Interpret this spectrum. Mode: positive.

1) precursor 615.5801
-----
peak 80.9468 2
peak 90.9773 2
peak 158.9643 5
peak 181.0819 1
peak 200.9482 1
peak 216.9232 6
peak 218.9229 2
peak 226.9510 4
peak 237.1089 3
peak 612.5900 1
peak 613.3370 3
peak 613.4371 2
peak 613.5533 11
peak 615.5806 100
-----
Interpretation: Likely inorganic or metal-containing ion. Eluted at 11.5 min.

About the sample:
Source given for the study: food metagenome
Instrument: maXis
Run details: material: peanut powder with amylase; method: C18 RP-UHPLC maXis positive; extract: methanol
Data set: Peanut powders and RUSF
Accession: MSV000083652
